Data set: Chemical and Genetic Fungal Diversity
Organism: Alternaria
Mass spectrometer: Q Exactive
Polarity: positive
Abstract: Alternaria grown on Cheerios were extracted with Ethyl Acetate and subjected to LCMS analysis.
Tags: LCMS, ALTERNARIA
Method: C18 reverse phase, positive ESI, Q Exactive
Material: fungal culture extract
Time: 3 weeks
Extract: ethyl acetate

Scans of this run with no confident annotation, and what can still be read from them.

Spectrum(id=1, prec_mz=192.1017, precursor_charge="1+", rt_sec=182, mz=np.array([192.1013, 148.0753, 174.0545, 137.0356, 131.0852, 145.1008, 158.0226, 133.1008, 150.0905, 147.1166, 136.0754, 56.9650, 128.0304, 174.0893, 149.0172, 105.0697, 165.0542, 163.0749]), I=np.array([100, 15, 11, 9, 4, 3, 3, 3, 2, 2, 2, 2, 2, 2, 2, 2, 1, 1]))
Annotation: Best ion formula, uncertain: C11H14NO2+.

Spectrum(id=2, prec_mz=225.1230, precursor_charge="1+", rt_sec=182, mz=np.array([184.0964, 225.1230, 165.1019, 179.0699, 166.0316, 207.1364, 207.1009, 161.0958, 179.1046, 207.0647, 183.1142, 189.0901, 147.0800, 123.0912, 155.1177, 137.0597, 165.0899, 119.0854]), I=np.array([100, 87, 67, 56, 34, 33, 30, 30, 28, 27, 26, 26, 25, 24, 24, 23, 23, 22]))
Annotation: Best ion formula, uncertain: C11H17N2O3+. Estimated probability 0.52.
Fragment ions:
- 119.0854: C9H11+ (loss of C2H6N2O3)
- 123.0912: C7H11N2+ (loss of C4H6O3)
- 137.0597: C8H9O2+ (loss of C3H8N2O)
- 147.0800: C10H11O+ (loss of CH6N2O2)
- 155.1177: C8H15N2O+ (loss of C3H2O2)
- 165.0899: C10H13O2+ (loss of CH4N2O)
- 165.1019: C9H13N2O+ (loss of C2H4O2)
- 179.0699: C10H11O3+ (loss of CH6N2)
- 184.0964: C9H14NO3+ (loss of C2H3N)
- 225.1230: C11H17N2O3+ precursor

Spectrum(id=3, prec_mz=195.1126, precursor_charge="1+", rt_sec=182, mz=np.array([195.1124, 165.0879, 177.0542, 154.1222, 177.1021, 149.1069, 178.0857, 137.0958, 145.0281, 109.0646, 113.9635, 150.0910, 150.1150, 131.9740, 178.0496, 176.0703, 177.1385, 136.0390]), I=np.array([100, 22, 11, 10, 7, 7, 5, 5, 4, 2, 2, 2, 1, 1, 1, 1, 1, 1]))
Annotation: Ion formula C10H15N2O2+; adduct and structure open. This scan alone may not settle the call.

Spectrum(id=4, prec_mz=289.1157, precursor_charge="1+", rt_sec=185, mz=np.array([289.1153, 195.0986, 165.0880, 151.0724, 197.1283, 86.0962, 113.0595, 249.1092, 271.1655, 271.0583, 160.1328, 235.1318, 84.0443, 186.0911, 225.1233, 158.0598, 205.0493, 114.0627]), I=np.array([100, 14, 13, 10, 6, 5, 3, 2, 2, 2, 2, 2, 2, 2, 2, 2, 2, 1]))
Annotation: C13H18N2NaO4+; most likely C13H18N2O4 as [M+Na]+. No structure assigned. Another ion of the same compound would help confirm this. Estimated probability 0.72.
Fragment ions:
- 84.0443: C4H6NO+
- 86.0962: C5H12N+
- 113.0595: C6H9O2+ (loss of C7H9N2NaO2)
- 151.0724: C7H12NaO2+ (loss of C6H6N2O2)
- 158.0598: C10H8NO+ (loss of C3H10NNaO3)
- 165.0880: C8H14NaO2+ (loss of C5H4N2O2)
- 186.0911: C12H12NO+ (loss of CH6NNaO3)
- 195.0986: C9H16NaO3+ (loss of C4H2N2O)
- 197.1283: C10H17N2O2+ (loss of C3HNaO2)
- 205.0493: C11H9O4+ (loss of C2H9N2Na)
- 225.1233: C11H17N2O3+ (loss of C2HNaO)
- 249.1092: C12H18NaO4+ (loss of CN2)
- 289.1153: C13H18N2NaO4+ precursor

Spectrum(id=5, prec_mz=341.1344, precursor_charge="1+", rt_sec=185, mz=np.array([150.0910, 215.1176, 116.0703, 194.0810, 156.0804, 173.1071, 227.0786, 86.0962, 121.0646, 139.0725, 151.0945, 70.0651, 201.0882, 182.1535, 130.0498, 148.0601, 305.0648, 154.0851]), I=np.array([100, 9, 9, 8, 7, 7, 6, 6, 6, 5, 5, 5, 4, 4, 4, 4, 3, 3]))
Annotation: Best ion formula, uncertain: C18H22NaO5+. This scan alone may not settle the call. Some main peaks are unassigned, so the spectrum may be mixed.

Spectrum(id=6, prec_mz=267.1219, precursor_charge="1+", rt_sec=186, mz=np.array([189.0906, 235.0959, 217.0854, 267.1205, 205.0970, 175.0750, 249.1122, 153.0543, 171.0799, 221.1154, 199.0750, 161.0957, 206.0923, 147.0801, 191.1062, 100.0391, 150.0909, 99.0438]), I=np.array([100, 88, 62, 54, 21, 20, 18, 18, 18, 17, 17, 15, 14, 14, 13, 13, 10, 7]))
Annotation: Neutral losses: H2O to 249.1122, CH4O to 235.0959, CH2O2 to 221.1154. Low-mass fragments fit 153.0543 C8H9O3+, 150.0909 C9H12NO+, 100.0391 C4H6NO2+, 99.0438 C5H7O2+.

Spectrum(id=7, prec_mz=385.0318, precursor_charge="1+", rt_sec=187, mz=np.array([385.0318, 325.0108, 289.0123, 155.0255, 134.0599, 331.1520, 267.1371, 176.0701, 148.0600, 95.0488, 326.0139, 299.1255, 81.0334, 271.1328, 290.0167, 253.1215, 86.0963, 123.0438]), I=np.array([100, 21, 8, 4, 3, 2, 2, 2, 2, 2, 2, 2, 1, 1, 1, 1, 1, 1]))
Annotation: C14H16Cl2N2NaO5+; most likely C14H16Cl2N2O5 as [M+Na]+. No structure assigned. Another ion of the same compound would help confirm this. Estimated probability 0.72.
Fragment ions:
- 81.0334: C5H5O+
- 86.0963: C5H12N+
- 95.0488: C6H7O+
- 123.0438: C7H7O2+
- 134.0599: C8H8NO+
- 148.0600: C5H10NO4+
- 155.0255: C8H8ClO+
- 176.0701: C10H10NO2+
- 325.0108: C12H12Cl2N2NaO3+ (loss of C2H4O2)
- 385.0318: C14H16Cl2N2NaO5+ precursor

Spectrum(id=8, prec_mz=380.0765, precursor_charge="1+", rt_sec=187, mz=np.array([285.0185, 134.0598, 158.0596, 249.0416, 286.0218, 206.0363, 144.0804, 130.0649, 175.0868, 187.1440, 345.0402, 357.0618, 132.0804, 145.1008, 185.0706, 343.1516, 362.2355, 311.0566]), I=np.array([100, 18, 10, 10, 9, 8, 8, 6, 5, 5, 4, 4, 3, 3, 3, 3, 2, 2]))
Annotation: C14H20Cl2N3O5+; most likely C14H16Cl2N2O5 as [M+NH4]+. No structure assigned. Estimated probability 0.75.
Possible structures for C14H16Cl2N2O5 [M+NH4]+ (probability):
- CC(=O)OCC(NC(=O)C(Cl)Cl)C(O)c1ccc(C(N)=O)cc1 (in silico), p=0.13
- CC(=O)OCC(NC(=O)C(Cl)Cl)C(O)c1ccc(NC=O)cc1 (in silico), p=0.03
- something else, p=0.84
Fragment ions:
- 130.0649: C9H8N+
- 134.0598: C8H8NO+
- 144.0804: C10H10N+
- 158.0596: C10H8NO+
- 175.0868: C10H11N2O+
- 187.1440: C9H19N2O2+ (loss of C5HCl2NO3)
- 206.0363: C11H9ClNO+ (loss of C3H11ClN2O4)
- 249.0416: C12H10ClN2O2+ (loss of C2H10ClNO3)
- 285.0185: C12H11Cl2N2O2+ (loss of C2H9NO3)
- 345.0402: C14H15Cl2N2O4+ (loss of H2O + NH3)
